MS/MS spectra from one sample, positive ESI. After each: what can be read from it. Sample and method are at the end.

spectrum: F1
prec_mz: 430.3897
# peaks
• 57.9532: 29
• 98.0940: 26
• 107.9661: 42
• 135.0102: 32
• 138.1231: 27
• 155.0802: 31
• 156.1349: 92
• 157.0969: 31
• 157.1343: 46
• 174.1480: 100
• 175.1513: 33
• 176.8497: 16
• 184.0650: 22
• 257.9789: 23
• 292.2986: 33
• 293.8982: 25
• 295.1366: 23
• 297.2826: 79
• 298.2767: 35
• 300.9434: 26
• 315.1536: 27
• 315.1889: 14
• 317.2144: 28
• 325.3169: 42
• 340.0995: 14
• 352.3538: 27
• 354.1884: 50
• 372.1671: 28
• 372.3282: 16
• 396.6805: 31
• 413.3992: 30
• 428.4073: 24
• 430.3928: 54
Best ion formula, uncertain: C25H52NO4+. This scan alone may not settle the call. RT 428 s.

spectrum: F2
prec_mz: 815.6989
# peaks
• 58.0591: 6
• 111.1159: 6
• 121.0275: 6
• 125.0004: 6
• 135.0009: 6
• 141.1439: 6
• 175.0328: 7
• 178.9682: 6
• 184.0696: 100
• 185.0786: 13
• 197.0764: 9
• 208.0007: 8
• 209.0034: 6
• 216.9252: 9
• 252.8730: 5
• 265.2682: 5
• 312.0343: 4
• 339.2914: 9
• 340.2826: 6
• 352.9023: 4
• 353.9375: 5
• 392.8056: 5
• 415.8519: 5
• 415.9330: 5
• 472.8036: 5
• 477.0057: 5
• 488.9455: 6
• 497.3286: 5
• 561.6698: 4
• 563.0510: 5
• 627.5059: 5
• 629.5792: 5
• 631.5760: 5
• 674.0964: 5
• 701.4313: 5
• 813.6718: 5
The ion is C47H96N2O6P+. RT 541 s.

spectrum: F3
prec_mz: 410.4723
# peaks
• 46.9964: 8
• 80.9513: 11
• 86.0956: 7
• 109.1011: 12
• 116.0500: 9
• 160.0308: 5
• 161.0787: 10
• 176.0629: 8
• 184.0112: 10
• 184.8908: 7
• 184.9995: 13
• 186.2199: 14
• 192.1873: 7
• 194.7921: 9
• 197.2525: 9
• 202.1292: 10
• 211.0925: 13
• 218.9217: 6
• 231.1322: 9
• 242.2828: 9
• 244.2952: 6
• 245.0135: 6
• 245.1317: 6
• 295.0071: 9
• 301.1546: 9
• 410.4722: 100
Best ion formula, uncertain: C28H60N+. RT 564 s.

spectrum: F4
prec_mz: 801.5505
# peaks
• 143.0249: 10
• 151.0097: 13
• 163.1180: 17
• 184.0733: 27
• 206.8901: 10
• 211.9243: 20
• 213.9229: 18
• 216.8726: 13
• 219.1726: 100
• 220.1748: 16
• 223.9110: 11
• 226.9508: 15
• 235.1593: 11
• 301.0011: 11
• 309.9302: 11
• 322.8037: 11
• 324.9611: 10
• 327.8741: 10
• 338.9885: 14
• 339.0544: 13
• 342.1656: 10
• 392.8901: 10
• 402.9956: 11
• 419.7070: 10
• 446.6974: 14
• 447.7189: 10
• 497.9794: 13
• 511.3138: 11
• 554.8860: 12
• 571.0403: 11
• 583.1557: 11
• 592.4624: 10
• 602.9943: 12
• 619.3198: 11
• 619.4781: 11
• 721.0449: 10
Best ion formula, uncertain: C48H73N4O6+. This scan alone may not settle the call. Some main peaks are unassigned, so the spectrum may be mixed. RT 585 s.

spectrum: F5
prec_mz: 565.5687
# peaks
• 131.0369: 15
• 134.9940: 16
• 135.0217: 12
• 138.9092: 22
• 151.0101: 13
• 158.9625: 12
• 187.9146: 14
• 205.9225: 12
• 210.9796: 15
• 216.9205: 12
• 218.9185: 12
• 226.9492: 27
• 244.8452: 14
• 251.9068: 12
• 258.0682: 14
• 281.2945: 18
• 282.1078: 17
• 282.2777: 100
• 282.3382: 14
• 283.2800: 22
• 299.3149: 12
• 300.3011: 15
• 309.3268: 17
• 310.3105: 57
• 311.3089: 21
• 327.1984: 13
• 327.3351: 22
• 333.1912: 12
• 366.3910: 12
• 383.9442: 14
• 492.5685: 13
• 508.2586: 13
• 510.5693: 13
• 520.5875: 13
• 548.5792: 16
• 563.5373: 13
Best ion formula, uncertain: C36H73N2O2+. The call may need more than this one scan. Some main peaks are unassigned, so the spectrum may be mixed. RT 631 s.

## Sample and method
Species: Homo sapiens
Acquired on: maXis
Preparation in this study: Sputum thawed, extracted with ethyl acetate/methanol or ethanol, diluted in methanol with ampicillin standard; UPLC Kinetex C18 column, 0.1% formic acid water/acetonitrile gradient, Bruker maXis impact qTOF.
Run details: material: mouth rinse; method: C18 reversed-phase, positive ESI, maXis qTOF
Study: Cross Sectional CF Sputum Samples
Accession: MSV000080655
